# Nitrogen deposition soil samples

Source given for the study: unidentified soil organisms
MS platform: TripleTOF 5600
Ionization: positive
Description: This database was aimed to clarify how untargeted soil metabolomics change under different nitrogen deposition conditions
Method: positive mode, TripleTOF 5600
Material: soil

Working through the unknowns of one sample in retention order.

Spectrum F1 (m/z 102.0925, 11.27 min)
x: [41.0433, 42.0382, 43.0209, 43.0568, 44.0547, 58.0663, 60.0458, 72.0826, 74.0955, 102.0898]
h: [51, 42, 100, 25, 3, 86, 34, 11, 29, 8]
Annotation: The ion is C5H12NO+.

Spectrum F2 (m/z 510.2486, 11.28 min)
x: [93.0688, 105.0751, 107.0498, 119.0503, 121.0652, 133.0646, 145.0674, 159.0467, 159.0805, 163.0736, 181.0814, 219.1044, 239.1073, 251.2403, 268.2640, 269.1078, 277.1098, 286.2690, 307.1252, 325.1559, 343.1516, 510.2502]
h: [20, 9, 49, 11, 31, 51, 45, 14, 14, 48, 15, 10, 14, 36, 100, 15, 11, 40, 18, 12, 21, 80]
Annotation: Ion formula probably C29H36NO7+. This scan alone may not settle the call.

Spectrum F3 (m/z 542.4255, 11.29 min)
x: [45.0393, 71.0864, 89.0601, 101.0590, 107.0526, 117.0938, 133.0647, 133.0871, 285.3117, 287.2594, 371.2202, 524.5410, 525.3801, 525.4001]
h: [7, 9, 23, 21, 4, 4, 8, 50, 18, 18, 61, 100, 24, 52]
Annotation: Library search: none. No formula scored well. Mass differences fit NH3 to 525.4001. Fragments with one fitting formula: 89.0601 C4H9O2+, 71.0864 C5H11+. Commonly read as 89.0601 (polyethylene glycol unit), though other structures fit.

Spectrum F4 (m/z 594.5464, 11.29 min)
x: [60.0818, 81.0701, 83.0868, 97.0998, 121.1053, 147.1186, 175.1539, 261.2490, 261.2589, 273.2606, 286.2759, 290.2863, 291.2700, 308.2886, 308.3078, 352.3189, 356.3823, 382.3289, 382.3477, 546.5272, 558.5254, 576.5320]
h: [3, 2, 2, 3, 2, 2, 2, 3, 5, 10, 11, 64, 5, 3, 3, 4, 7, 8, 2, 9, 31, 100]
annotation: [null, null, null, null, null, null, null, null, "C19H33+", null, "C17H36NO2+", "C20H36N+", "C20H35O+", null, null, null, null, "C23H44NO3+", null, "C36H68NO2+", "C37H68NO2+", "C37H70NO3+"]
Annotation: Probably Cer 37:2;O3, C37H71NO4, as [M+H]+. (p = 0.88)

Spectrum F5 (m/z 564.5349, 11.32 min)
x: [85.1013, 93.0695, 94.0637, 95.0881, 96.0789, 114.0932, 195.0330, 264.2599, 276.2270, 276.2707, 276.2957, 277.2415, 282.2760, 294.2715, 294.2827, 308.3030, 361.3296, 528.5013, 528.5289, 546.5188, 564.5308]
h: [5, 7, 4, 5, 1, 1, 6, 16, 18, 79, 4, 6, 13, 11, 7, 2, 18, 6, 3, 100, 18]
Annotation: The ion is C36H70NO3+. This scan alone may not settle the call.

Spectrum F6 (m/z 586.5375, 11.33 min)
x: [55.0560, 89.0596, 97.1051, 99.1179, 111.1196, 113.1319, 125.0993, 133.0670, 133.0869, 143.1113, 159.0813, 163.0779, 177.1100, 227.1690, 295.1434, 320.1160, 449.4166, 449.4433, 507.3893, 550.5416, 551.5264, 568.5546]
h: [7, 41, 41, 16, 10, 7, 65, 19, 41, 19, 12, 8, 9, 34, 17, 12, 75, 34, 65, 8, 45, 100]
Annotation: Ion formula probably C35H72NO5+. This scan alone may not settle the call.

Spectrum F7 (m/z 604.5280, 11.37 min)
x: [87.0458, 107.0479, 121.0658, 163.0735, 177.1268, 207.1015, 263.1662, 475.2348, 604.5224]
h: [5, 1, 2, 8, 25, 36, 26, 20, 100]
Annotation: The ion is C36H71NNaO4+. This ion alone may not settle the call.

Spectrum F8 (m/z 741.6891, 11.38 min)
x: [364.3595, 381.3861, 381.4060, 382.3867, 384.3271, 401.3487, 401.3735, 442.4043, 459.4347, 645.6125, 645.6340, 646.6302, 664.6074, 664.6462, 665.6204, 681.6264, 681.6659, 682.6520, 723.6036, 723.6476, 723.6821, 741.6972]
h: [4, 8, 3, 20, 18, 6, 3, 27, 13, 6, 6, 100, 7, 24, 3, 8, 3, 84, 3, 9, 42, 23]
annotation: [null, "C24H49N2O+", null, null, "C26H42NO+", null, null, "C30H52NO+", "C30H55N2O+", null, null, "C46H80N+", "C45H78NO2+", null, null, "C45H81N2O2+", null, "C46H84NO2+", null, null, "C48H87N2O2+", null]
Annotation: Ion formula probably C48H89N2O3+. (p = 0.53)

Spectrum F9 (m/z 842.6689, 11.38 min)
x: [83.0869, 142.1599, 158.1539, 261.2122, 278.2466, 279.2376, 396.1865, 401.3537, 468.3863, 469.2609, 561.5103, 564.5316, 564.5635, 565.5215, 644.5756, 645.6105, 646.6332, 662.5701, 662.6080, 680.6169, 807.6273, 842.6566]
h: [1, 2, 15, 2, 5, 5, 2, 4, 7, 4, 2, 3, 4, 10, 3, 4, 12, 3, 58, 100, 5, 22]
annotation: [null, null, "C9H20NO+", null, "C18H32NO+", null, null, null, null, null, null, null, null, "C36H69O4+", null, null, "C46H80N+", null, "C42H80NO4+", "C42H82NO5+", "C48H87O9+", null]
Annotation: Probably HexCer 42:2;O4, C48H91NO10, as [M+H]+. (p = 0.74)

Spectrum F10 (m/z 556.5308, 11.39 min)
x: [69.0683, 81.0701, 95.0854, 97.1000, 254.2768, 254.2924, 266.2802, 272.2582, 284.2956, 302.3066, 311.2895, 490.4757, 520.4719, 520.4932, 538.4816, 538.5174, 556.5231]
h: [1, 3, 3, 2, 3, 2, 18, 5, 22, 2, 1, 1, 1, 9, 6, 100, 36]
annotation: [null, null, null, null, null, null, null, "C16H34NO2+", "C18H38NO+", null, null, null, null, null, null, "C34H68NO3+", null]
Annotation: Probably Cer 34:0;O3, C34H69NO4, as [M+H]+. (p = 0.86)

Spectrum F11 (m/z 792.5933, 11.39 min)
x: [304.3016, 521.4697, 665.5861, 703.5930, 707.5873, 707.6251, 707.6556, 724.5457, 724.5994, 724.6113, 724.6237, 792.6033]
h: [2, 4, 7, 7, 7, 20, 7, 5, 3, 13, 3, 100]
annotation: ["C21H38N+", "C35H62NaO+", "C43H78NaO3+", "C44H79O6+", "C43H79O7+", null, null, null, null, null, null, "C44H83NNaO9+ (precursor)"]
Annotation: Tentatively the lipid HexCer 38:2;O3 (C44H83NO9, [M+Na]+). This ion alone may not settle the call. (p = 0.66)

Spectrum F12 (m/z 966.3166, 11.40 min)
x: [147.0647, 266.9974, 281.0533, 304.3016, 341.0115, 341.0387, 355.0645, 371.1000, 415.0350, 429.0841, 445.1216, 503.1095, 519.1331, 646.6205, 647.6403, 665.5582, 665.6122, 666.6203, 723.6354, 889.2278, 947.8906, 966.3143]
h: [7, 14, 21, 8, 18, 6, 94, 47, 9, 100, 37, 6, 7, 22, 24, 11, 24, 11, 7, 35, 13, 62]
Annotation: Reads as siloxane background ion. This scan alone may not settle the call. (p = 0.93)

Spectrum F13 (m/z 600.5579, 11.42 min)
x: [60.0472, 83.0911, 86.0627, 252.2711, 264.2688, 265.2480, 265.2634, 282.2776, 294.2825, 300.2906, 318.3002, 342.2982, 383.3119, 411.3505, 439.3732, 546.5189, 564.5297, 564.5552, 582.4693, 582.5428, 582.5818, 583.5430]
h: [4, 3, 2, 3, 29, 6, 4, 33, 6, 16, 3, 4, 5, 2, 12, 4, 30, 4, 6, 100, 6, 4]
annotation: [null, null, null, null, "C18H34N+", null, null, "C18H36NO+", null, "C18H38NO2+", null, "C20H40NO3+", null, null, null, null, "C36H70NO3+", null, null, "C36H72NO4+", null, null]
Annotation: Likely formula C36H73NO5 ([M+H]+, ion C36H74NO5+). Likely class: Sphingolipids. (p = 0.98)

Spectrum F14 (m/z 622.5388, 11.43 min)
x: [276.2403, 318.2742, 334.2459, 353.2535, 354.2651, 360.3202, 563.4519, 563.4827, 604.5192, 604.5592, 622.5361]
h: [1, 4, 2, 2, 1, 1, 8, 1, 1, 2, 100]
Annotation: The ion is C36H73NNaO5+. This ion alone may not settle the call.

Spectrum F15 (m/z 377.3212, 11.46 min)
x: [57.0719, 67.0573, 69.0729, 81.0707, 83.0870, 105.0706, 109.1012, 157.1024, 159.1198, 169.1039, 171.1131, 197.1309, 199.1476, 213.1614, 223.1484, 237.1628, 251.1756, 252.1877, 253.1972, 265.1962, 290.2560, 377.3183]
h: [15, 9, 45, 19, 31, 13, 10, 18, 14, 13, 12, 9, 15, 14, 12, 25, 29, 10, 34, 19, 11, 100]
annotation: [null, null, null, "C6H9+", "C6H11+", "C8H9+", "C8H13+", "C12H13+", null, null, null, "C15H17+", "C15H19+", null, "C17H19+", "C18H21+", null, null, "C19H25+", "C20H25+", null, "C28H41+ (precursor)"]
Annotation: Ion formula probably C28H41+. Likely class: Steroids and steroid derivatives. (p = 0.89).
Chance of each structure for C28H44O2 [M+H-2H2O]+: 5,6-Epoxyergosterol, CC(C)C(C)C=CC(C)C1CCC2C3=CC4OC45CC(O)CCC5(C)C3CCC21C 21% | none of these 79%

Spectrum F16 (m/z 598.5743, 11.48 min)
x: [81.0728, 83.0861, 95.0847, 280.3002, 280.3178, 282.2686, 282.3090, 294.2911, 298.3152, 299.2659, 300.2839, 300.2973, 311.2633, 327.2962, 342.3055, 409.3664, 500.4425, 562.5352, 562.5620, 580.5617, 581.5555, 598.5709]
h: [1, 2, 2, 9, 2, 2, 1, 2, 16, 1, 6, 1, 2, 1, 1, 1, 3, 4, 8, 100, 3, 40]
annotation: [null, null, null, "C19H38N+", null, null, null, null, null, null, null, null, null, null, null, null, null, null, null, "C37H74NO3+", null, "C37H76NO4+ (precursor)"]
Annotation: Tentatively the lipid Cer 37:0;O3 (C37H75NO4, [M+H]+). (p = 0.59)

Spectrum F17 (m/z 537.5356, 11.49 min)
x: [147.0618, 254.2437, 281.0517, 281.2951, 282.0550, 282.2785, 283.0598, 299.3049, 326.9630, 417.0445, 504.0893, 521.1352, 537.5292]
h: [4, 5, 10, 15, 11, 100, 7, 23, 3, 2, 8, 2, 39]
annotation: [null, null, null, "C18H37N2+", null, "C18H36NO+", null, "C18H39N2O+", null, null, null, null, null]
Annotation: [M+H]+ of C34H68N2O2; probably N-[2-(hexadecanoylamino)ethyl]hexadecanamide, CCCCCCCCCCCCCCCC(=O)NCCNC(=O)CCCCCCCCCCCCCCC or a near isomer. Likely class: Fatty Acyls. (p = 0.70).
Chance of each structure for C34H68N2O2 [M+H]+: N-[2-(hexadecanoylamino)ethyl]hexadecanamide, CCCCCCCCCCCCCCCC(=O)NCCNC(=O)CCCCCCCCCCCCCCC 70% | 2-hexyl-N-[2-(2-hexyldecanoylamino)ethyl]decanamide, CCCCCCCCC(CCCCCC)C(=O)NCCNC(=O)C(CCCCCC)CCCCCCCC 4% | none of these 26%

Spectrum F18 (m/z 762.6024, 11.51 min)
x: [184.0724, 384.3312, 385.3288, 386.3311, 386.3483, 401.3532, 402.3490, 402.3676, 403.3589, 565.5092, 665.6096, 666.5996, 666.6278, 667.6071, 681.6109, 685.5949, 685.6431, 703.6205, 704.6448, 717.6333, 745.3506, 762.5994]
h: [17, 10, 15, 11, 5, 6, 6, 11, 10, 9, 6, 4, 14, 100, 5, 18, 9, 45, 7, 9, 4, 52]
annotation: ["C5H15NO4P+", null, "C23H45O4+", null, null, null, null, null, "C27H47O2+", null, "C42H81O5+", null, null, null, null, null, null, null, null, null, null, "C42H85NO8P+ (precursor)"]
Annotation: Ion formula probably C42H85NO8P+. Likely class: Glycerophospholipids. (p = 0.74)

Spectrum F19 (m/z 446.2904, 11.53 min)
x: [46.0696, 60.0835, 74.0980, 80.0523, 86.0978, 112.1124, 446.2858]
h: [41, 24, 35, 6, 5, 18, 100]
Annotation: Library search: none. No formula scored well. Fragments with one fitting formula: 112.1124 C7H14N+, 86.0978 C5H12N+, 74.0980 C4H12N+.

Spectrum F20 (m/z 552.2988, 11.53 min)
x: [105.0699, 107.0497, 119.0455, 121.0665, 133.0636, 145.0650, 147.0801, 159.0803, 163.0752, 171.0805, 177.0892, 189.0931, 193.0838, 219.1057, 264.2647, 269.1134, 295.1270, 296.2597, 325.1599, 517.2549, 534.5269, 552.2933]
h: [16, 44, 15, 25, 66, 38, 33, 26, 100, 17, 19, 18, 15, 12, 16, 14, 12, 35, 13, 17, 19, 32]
annotation: ["C8H9+", "C7H7O+", null, "C8H9O+", "C9H9O+", "C10H9O+", "C10H11O+", "C11H11O+", "C10H11O2+", "C12H11O+", null, null, null, null, null, null, null, "C18H34NO2+", null, "C32H37O6+", null, "C32H42NO7+ (precursor)"]
Annotation: Ion formula probably C32H42NO7+. (p = 0.80)

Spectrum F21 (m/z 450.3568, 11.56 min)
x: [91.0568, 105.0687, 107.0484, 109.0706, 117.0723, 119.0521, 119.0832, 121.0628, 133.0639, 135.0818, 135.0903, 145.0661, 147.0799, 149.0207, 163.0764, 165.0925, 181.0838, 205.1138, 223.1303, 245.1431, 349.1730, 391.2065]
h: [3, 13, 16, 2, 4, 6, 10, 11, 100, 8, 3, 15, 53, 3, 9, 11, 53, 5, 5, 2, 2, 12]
annotation: [null, "C8H9+", "C7H7O+", null, null, null, null, null, "C9H9O+", "C9H11O+", null, "C10H9O+", "C10H11O+", null, "C10H11O2+", "C10H13O2+", null, null, null, null, null, null]
Annotation: Ion formula probably C27H48NO4+. (p = 0.53)

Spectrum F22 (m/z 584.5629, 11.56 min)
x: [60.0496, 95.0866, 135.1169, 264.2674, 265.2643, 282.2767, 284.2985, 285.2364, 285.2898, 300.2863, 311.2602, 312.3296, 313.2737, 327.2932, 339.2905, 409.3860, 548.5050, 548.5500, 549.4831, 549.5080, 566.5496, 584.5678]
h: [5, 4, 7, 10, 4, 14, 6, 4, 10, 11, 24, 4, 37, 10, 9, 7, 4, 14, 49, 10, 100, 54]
annotation: [null, "C7H11+", "C10H15+", "C18H34N+", null, "C18H36NO+", null, null, null, null, "C19H35O3+", null, "C19H37O3+", null, null, null, null, null, null, null, "C36H72NO3+", "C36H74NO4+ (precursor)"]
Annotation: Likely formula C36H73NO4 ([M+H]+, ion C36H74NO4+). This scan alone may not settle the call. (p = 0.79)
